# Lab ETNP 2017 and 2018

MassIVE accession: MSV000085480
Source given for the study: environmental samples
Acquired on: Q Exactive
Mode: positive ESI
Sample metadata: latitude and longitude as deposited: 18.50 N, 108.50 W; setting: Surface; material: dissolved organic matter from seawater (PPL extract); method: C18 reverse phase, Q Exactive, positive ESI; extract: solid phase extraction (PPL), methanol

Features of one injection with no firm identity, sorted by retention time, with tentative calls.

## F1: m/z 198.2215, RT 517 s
81.070,0.04 <C6H9+>; 82.073,0.01; 83.086,0.19 <C6H11+>; 84.089,0.01; 87.044,0.01; 91.054,0.12; 95.086,0.05 <C7H11+>; 96.089,0.06; 97.101,0.13 <C7H13+>; 111.117,0.02 <C8H15+>; 115.964,0.05; 121.102,0.02; 123.966,0.01; 124.076,0.02; 126.955,0.04; 133.967,0.02; 139.111,0.03; 144.966,0.03; 151.978,0.02; 152.106,0.02; 152.151,0.04; 162.136,0.02; 180.101,0.01; 180.111,0.02; 180.146,0.02; 198.222,1.00 <C13H28N+ precursor>
Call: Best ion formula, uncertain: C13H28N+. A better scan would help confirm this.

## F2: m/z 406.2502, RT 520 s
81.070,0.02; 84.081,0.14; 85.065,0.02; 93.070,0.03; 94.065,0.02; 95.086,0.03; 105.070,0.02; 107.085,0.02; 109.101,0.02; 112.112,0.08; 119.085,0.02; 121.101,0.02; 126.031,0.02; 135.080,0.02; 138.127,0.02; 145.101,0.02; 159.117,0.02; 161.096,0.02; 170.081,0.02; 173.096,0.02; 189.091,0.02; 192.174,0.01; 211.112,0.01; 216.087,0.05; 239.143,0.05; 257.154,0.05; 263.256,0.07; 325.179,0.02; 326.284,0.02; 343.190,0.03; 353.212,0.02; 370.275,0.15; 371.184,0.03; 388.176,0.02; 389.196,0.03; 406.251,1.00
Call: Losses from the precursor: HCl to 370.275, HPO3 to 326.284. Small ions: 170.081 C8H12NO3+, 159.117 C12H15+, 138.127 C9H16N+, 135.080 C9H11O+, 119.085 C9H11+, 112.112 C7H14N+, 109.101 C8H13+, 107.085 C8H11+, 105.070 C8H9+, 95.086 C7H11+, 94.065 C6H8N+, 93.070 C7H9+, 85.065 C5H9O+, 84.081 C5H10N+, 81.070 C6H9+.

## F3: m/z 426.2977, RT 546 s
86.096,0.10 <C5H12N+>; 104.107,1.00 <C5H14NO+>; 125.000,0.06 <C2H6O4P+>; 184.073,0.13 <C5H15NO4P+>; 426.298,0.16 <C20H45NO6P+ precursor>
Call: Tentatively the lipid LPC O-12:0 (C20H44NO6P, [M+H]+).

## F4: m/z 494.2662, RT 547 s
81.070,0.14 <C6H9+>; 83.049,0.12 <C5H7O+>; 88.039,0.34 <C3H6NO2+>; 91.054,0.19 <C7H7+>; 93.070,0.38 <C7H9+>; 95.086,0.17 <C7H11+>; 97.065,0.36 <C6H9O+>; 105.070,0.18 <C8H9+>; 107.085,0.19 <C8H11+>; 109.065,0.19 <C7H9O+>; 117.070,0.27 <C9H9+>; 119.086,0.15 <C9H11+>; 121.065,0.65 <C8H9O+>; 121.101,0.14; 131.085,0.13 <C10H11+>; 133.101,0.13; 139.075,0.21 <C8H11O2+>; 143.086,0.15 <C11H11+>; 145.101,0.23; 159.117,0.15 <C12H15+>; 161.096,0.13 <C11H13O+>; 173.096,0.15 <C12H13O+>; 195.117,0.13 <C15H15+>; 201.127,0.13 <C14H17O+>; 212.143,0.14 <C15H18N+>; 248.120,0.20 <C15H19ClN+>; 300.137,0.31 <C15H23ClNO3+>; 304.147,0.41 <C18H23ClNO+>; 308.143,0.23; 322.157,0.17 <C18H25ClNO2+>; 346.158,0.24 <C20H25ClNO2+>; 364.168,0.27 <C20H27ClNO3+>; 380.199,0.13 <C21H31ClNO3+>; 396.266,0.32 <C23H39ClNO2+>; 458.245,0.43 <C27H37ClNO3+>; 476.256,1.00 <C27H39ClNO4+>
Call: Best ion formula, uncertain: C27H41ClNO5+.

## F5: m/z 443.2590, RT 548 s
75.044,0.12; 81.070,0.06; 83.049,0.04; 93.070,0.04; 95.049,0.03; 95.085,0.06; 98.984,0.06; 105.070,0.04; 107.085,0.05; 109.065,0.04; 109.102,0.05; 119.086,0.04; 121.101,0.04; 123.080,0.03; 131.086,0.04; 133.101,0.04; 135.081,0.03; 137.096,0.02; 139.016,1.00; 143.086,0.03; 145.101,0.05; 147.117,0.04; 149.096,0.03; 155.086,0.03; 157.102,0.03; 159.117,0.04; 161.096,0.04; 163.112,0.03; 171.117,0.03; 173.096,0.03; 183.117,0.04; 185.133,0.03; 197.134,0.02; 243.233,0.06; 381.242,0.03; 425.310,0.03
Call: Small ions: 109.102 C8H13+, 107.085 C8H11+, 95.085 C7H11+, 81.070 C6H9+, 75.044 C3H7O2+.

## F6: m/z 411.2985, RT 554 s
81.070,0.04 <C6H9+>; 83.050,0.04; 85.101,0.33 <C6H13+>; 93.070,0.03; 95.049,0.03; 95.086,0.06 <C7H11+>; 97.065,0.04; 99.117,0.03; 101.060,0.05 <C5H9O2+>; 105.070,0.04; 107.086,0.06 <C8H11+>; 109.065,0.04 <C7H9O+>; 109.101,0.06 <C8H13+>; 119.086,0.06 <C9H11+>; 121.101,0.05; 123.081,0.03; 125.096,0.03; 133.101,0.05; 135.081,0.04 <C9H11O+>; 135.117,0.04; 142.026,0.13 <C2H9NO4P+>; 145.101,0.05; 147.117,0.04; 149.096,0.03; 151.075,0.03; 151.113,0.03; 157.101,0.04 <C12H13+>; 159.117,0.04; 161.133,0.03; 171.117,0.04; 185.133,0.03; 187.111,0.03; 197.227,0.05 <C14H29+>; 270.279,1.00 <C17H36NO+>; 368.256,0.18 <C17H39NO5P+>; 411.298,0.03 <C19H44N2O5P+ precursor>
Call: Likely formula C19H43N2O5P ([M+H]+, ion C19H44N2O5P+).
Ranked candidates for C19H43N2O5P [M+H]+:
  CCCCCCCCCCCCCCOCC(N)COP(=O)(O)OCCN (in silico) 0.16
  something else 0.84

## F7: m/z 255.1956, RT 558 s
81.070,0.08 <C6H9+>; 83.086,0.10 <C6H11+>; 85.065,0.08 <C5H9O+>; 95.086,0.20 <C7H11+>; 97.065,0.06 <C6H9O+>; 107.085,0.21 <C8H11+>; 109.101,0.39 <C8H13+>; 111.080,0.09 <C7H11O+>; 113.060,0.10 <C6H9O2+>; 113.096,0.05 <C7H13O+>; 119.086,0.07 <C9H11+>; 121.101,0.29; 123.081,0.06 <C8H11O+>; 123.117,0.07 <C9H15+>; 125.096,0.06 <C8H13O+>; 133.101,0.05; 135.117,0.15 <C10H15+>; 137.096,0.12 <C9H13O+>; 145.101,0.04; 149.132,0.06 <C11H17+>; 151.112,0.09 <C10H15O+>; 151.149,0.05 <C11H19+>; 159.116,0.06 <C12H15+>; 161.133,0.15 <C12H17+>; 163.149,0.05 <C12H19+>; 175.148,0.07 <C13H19+>; 177.128,0.09 <C12H17O+>; 177.164,0.14 <C13H21+>; 179.143,0.13 <C12H19O+>; 191.180,0.37 <C14H23+>; 195.138,0.14 <C12H19O2+>; 201.164,0.07 <C15H21+>; 209.116,0.07; 214.253,1.00; 219.174,0.23 <C15H23O+>; 237.185,0.48 <C15H25O2+>
Call: Ion formula C15H27O3+; adduct and structure open.

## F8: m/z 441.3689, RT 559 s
81.070,0.08 <C6H9+>; 83.086,0.05 <C6H11+>; 84.081,0.06 <C5H10N+>; 86.097,0.16 <C5H12N+>; 93.070,0.07 <C7H9+>; 95.049,0.07 <C6H7O+>; 95.086,0.08 <C7H11+>; 105.070,0.06 <C8H9+>; 107.085,0.08 <C8H11+>; 109.065,0.05 <C7H9O+>; 109.102,0.08 <C8H13+>; 111.080,0.05 <C7H11O+>; 116.071,1.00 <C5H10NO2+>; 119.086,0.05 <C9H11+>; 121.102,0.08; 123.081,0.07 <C8H11O+>; 123.117,0.05 <C9H15+>; 133.101,0.08; 135.117,0.06 <C10H15+>; 145.101,0.05; 147.117,0.04 <C11H15+>; 149.096,0.04 <C10H13O+>; 157.101,0.05 <C12H13+>; 159.117,0.09 <C12H15+>; 163.112,0.06 <C11H15O+>; 171.118,0.05; 187.113,0.05; 195.117,0.04 <C15H15+>; 199.149,0.04 <C15H19+>; 209.133,0.05 <C16H17+>; 213.128,0.05 <C15H17O+>; 229.155,0.19 <C11H21N2O3+>; 328.285,0.26 <C19H38NO3+>; 361.357,0.08 <C24H45N2+>; 423.252,0.07; 441.370,0.20 <C25H49N2O4+ precursor>
Call: Best ion formula, uncertain: C25H49N2O4+.
